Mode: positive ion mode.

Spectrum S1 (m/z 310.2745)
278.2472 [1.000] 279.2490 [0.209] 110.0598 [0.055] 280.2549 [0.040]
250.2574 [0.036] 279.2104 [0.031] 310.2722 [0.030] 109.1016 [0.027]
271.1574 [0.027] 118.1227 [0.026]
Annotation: Candidate ion formulas, none certain: C19H36NO2+ (36% of fragment height). Under C19H36NO2+: assigned ions: 278.2472 C18H32NO+, 110.0598 C6H8NO+. Losses from the precursor: CH4O to 278.2472. Elutes at 8.7 min.

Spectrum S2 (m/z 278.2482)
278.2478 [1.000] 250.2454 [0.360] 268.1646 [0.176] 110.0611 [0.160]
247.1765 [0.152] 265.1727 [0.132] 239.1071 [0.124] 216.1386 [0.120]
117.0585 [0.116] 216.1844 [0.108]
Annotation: Tentative composition C18H32NO+. Elutes at 8.8 min.

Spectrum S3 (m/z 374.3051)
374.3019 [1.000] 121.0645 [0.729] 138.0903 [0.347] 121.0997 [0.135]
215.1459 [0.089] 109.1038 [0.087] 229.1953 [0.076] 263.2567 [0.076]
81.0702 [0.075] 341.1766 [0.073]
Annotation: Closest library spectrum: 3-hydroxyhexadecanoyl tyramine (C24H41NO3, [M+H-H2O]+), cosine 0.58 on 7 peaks; too weak to name it. Candidate ion formulas, none certain: C24H40NO2+ (48% of fragment height). Under C24H40NO2+: assigned ions: 229.1953 C17H25+, 138.0903 C8H12NO+, 121.0645 C8H9O+, 81.0702 C6H9+. Elutes at 8.9 min.

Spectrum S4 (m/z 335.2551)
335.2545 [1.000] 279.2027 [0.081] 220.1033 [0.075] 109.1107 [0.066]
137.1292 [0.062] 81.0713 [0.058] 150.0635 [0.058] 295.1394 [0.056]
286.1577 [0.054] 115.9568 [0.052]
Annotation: Tentative composition C19H36NaO3+. This ion alone may not settle the call. Elutes at 9.1 min.

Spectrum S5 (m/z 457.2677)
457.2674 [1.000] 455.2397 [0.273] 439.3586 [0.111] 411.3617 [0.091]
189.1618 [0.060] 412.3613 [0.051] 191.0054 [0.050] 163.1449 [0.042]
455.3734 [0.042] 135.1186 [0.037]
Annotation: Unknown. Elutes at 9.1 min.

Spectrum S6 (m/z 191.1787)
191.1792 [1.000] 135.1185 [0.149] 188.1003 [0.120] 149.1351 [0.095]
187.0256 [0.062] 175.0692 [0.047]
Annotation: Tentative composition C14H23+. Possibly formed in the source. Elutes at 9.2 min.

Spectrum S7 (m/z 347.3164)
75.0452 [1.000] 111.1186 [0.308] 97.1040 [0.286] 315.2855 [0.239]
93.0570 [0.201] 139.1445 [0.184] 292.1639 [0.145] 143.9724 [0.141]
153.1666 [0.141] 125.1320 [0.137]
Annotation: Tentative composition C20H43O4+. This scan alone may not settle the call. Some main peaks are unassigned, so the spectrum may be mixed. Elutes at 9.3 min.

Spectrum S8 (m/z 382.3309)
100.0765 [1.000] [C5H10NO+] 382.3330 [0.782] [precursor] 118.0854 [0.134] [C5H12NO2+] 380.3275 [0.125]
101.0794 [0.097] 299.1926 [0.058] 289.2265 [0.043] 323.2548 [0.042]
335.1387 [0.042] 380.3823 [0.040]
Annotation: Ion C23H44NO3+, likely [M+H]+ of C23H43NO3; structure open. (p = 0.83). Elutes at 9.3 min.

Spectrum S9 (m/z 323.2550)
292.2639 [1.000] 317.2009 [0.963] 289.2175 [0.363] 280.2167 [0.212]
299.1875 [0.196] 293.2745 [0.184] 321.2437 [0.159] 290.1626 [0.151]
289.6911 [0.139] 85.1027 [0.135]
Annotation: Not annotated. Elutes at 9.3 min.

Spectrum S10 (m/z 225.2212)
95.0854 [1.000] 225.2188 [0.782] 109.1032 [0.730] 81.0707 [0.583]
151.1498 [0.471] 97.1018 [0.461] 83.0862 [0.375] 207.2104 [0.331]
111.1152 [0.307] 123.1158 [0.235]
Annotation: Losses from the precursor: H2O to 207.2104. Low-mass fragments fit 97.1018 C7H13+, 95.0854 C7H11+, 83.0862 C6H11+, 81.0707 C6H9+. Elutes at 9.4 min.

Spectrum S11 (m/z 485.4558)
243.2313 [1.000] [C15H31O2+] 483.3440 [0.736] 483.3772 [0.573] 261.2425 [0.422] [C15H33O3+]
225.2208 [0.415] [C15H29O+] 111.1170 [0.240] [C8H15+] 125.1331 [0.237] [C9H17+] 207.2104 [0.210] [C15H27+]
95.0855 [0.199] [C7H11+] 482.3691 [0.196]
Annotation: Tentative composition C30H61O4+. (p = 0.83). Elutes at 9.4 min.

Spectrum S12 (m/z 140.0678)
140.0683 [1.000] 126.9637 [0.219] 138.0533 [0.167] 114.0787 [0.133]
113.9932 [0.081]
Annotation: Tentative composition C5H11NNaO2+. This ion alone may not settle the call. Elutes at 9.4 min.

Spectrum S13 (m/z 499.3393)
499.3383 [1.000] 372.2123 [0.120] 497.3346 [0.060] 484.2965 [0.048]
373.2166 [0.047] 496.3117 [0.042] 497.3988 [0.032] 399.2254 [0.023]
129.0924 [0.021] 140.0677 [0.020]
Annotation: Low-mass fragments fit 129.0924 C7H13O2+. Elutes at 9.6 min.

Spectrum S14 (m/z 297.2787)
265.2509 [1.000] 247.2417 [0.564] [C18H31+ (CH6O2 lost)] 297.2822 [0.491] [precursor] 97.1018 [0.477] [C7H13+]
121.1022 [0.341] [C9H13+] 149.1293 [0.255] 83.0857 [0.241] [C6H11+] 157.1225 [0.204] [C9H17O2+]
107.0863 [0.202] [C8H11+] 135.1160 [0.182] [C10H15+]
Annotation: Ion formula C19H37O2+; adduct and structure open. Class: Fatty Acyls. (p = 0.99). Elutes at 9.6 min.

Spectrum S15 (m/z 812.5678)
552.5343 [1.000] [C35H70NO3+] 553.5374 [0.360] 812.5638 [0.143] [precursor] 326.3030 [0.082]
534.5285 [0.059] [C35H68NO2+] 266.2815 [0.048] 554.5416 [0.044] 284.2982 [0.033]
327.3141 [0.027] 308.2937 [0.027]
Annotation: Ion C41H83NO12P+, likely [M+H]+ of C41H82NO12P; structure open. (p = 0.84). Elutes at 9.7 min.

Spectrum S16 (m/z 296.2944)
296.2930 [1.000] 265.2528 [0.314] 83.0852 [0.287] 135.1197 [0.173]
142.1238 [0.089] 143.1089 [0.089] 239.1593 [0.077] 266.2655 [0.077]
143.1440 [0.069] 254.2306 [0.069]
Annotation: Tentative composition C19H38NO+. Elutes at 9.8 min.

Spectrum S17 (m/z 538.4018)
142.0254 [1.000] [C2H9NO4P+] 397.3825 [0.443] [C29H49+] 398.3811 [0.144] [C28H48N+] 538.4015 [0.095] [precursor]
147.1166 [0.087] [C11H15+] 85.0998 [0.054] 201.1647 [0.043] [C15H21+] 243.2099 [0.040]
535.3224 [0.034] 135.1169 [0.032]
Annotation: Ion C31H57NO4P+, likely [M+H]+ of C31H56NO4P; structure open. Class: Steroids and steroid derivatives. (p = 0.73). Elutes at 9.8 min.
Candidates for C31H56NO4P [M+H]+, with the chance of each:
- 0.30 CCC(CCC(C)C1CCC2C3CC=C4CC(OP(=O)(O)OCCN)CCC4(C)C3CCC12C)C(C)C
- 0.70 other

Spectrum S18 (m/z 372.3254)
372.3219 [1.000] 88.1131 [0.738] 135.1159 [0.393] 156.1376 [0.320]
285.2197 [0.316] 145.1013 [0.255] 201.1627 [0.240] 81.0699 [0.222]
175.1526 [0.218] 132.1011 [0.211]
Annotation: Candidate ion formulas, none certain: C25H42NO+ (69% of fragment height). Top candidate: [M+H]+ of C25H41NO. Under C25H42NO+: main product ions: 285.2197 C20H29O+, 201.1627 C15H21+, 156.1376 C9H18NO+, 145.1013 C11H13+, 135.1159 C10H15+, 88.1131 C5H14N+, 81.0699 C6H9+. Elutes at 10.0 min.

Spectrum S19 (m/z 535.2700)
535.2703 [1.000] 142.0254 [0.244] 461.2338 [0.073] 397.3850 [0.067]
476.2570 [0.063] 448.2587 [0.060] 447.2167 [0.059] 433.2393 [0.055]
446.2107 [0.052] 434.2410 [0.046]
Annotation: Not annotated. Elutes at 10.0 min.

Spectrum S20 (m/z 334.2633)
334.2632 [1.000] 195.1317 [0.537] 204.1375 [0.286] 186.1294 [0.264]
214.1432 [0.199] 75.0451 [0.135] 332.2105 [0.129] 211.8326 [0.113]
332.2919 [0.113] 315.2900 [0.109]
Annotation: Low-mass fragments fit 75.0451 C3H7O2+. Elutes at 10.0 min.

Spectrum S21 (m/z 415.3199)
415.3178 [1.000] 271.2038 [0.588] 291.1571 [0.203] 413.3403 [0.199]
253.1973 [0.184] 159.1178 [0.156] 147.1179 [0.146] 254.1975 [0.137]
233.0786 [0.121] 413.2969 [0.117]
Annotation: Tentative composition C27H43O3+. Elutes at 10.1 min.

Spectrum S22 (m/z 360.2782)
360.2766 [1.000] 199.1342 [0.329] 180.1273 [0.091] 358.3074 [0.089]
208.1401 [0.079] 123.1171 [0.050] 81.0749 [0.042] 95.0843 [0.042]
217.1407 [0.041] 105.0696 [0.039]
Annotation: Low-mass fragments fit 123.1171 C9H15+, 105.0696 C8H9+. Elutes at 10.2 min.

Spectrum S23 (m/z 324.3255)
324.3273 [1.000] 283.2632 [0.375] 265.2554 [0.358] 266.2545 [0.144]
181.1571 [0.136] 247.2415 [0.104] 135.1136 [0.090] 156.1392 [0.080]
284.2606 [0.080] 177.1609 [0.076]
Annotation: Tentative composition C21H42NO+. This scan alone may not settle the call. Elutes at 10.3 min.

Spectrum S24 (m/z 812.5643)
552.5352 [1.000] [C35H70NO3+] 553.5399 [0.365] 812.5674 [0.120] [precursor] 326.3093 [0.082]
534.5237 [0.065] [C35H68NO2+] 308.2912 [0.052] 650.5123 [0.047] [C35H73NO7P+] 266.2868 [0.035]
554.5469 [0.031] 516.5215 [0.031]
Annotation: Ion C41H83NO12P+, likely [M+H]+ of C41H82NO12P; structure open. (p = 0.82). Elutes at 10.4 min.

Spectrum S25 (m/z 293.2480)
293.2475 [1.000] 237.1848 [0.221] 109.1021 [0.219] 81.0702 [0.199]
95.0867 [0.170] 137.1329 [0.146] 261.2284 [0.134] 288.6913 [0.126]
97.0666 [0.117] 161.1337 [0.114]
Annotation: Ion formula C19H33O2+; adduct and structure open. Elutes at 10.5 min.

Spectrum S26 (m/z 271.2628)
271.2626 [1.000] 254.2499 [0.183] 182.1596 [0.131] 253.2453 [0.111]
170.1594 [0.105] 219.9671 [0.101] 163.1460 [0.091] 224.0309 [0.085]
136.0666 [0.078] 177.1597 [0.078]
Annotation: Tentative composition C17H35O2+. This scan alone may not settle the call. Elutes at 10.6 min.

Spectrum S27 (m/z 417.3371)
417.3363 [1.000] 273.2236 [0.881] [C19H29O+] 255.2121 [0.316] [C19H27+] 147.1145 [0.225]
161.1333 [0.183] [C12H17+] 159.1192 [0.158] 256.2137 [0.146] 308.2165 [0.106]
271.2021 [0.091] 135.0858 [0.089]
Annotation: Tentatively Tigogenin, CC1CCC2(OC1)OC1CC3C4CCC5CC(O)CCC5(C)C4CCC3(C)C1C2C or a related isomer (C27H44O3, [M+H]+). Class: Steroids and steroid derivatives. (p = 0.54). Elutes at 10.6 min.
Candidates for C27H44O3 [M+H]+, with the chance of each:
- 0.25 Tigogenin, CC1CCC2(OC1)OC1CC3C4CCC5CC(O)CCC5(C)C4CCC3(C)C1C2C
- 0.10 CC1CCC2(OC1)OC1CC3C4CCC5CCC(O)CC5(C)C4CCC3(C)C1C2C
- 0.06 CC1=C(CCC(C)CO)OC2CC3C4CCC5CC(O)CCC5(C)C4CCC3(C)C12
- 0.05 CC1CCC2(OC1)OC1CC3C4CCC5CCCCC5(C)C4CC(O)C3(C)C1C2C
- 0.04 CC1CCC2(OC1)OC1CC3C4CCC5C(O)CCCC5(C)C4CCC3(C)C1C2C
- 0.50 other

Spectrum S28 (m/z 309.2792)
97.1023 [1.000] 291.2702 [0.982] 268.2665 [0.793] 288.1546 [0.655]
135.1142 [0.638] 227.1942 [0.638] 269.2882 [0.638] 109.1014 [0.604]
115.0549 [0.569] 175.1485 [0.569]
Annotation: Ion formula C20H37O2+; adduct and structure open. Some main peaks are unassigned, so the spectrum may be mixed. Elutes at 10.7 min.

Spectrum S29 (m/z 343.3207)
75.0441 [1.000] [C3H7O2+] 93.0527 [0.423] 97.1006 [0.337] [C7H13+] 341.2602 [0.281]
85.1009 [0.256] [C6H13+] 341.2303 [0.236] 111.1171 [0.228] [C8H15+] 91.0378 [0.179]
112.1245 [0.150] 223.2056 [0.138]
Annotation: A weak lead: MG O-18:1, C21H42O3, [M+H]+. (p = 0.63). Elutes at 11.0 min.

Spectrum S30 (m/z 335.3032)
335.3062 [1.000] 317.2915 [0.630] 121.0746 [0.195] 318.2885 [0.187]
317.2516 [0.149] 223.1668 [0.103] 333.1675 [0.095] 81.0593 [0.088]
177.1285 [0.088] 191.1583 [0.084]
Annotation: Losses from the precursor: H2O to 317.2915. Elutes at 11.0 min.

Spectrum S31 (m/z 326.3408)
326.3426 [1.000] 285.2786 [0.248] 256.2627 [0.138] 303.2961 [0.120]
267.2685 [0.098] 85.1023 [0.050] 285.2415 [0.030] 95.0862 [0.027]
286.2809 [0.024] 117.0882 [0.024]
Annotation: Ion formula C21H44NO+; adduct and structure open. This scan alone may not settle the call. Elutes at 11.0 min.

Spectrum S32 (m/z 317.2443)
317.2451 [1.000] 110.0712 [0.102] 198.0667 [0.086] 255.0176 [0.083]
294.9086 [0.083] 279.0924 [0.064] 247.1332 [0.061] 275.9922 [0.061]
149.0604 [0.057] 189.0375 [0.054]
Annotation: Ion formula C19H34NaO2+; adduct and structure open. This ion alone may not settle the call. Elutes at 11.1 min.

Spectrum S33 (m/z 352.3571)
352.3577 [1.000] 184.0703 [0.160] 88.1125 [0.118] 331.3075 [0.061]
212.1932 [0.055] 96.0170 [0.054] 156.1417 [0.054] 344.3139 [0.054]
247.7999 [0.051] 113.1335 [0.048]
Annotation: Low-mass fragments fit 113.1335 C8H17+, 88.1125 C5H14N+. Elutes at 11.2 min.

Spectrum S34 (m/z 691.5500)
355.2621 [1.000] [C24H35O2+] 373.2767 [0.329] [C24H37O3+] 356.2617 [0.179] 374.2814 [0.161]
337.2498 [0.148] 655.5212 [0.117] 637.5118 [0.105] 551.4971 [0.098]
245.1508 [0.083] 391.2814 [0.078]
Annotation: Tentative composition C42H75O7+. This scan alone may not settle the call. (p = 0.81). Elutes at 11.2 min.

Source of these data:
Organism: Mus musculus
Acquired on: maXis
Sample: treatment: saline, Streptococcus; material: cecum
Project: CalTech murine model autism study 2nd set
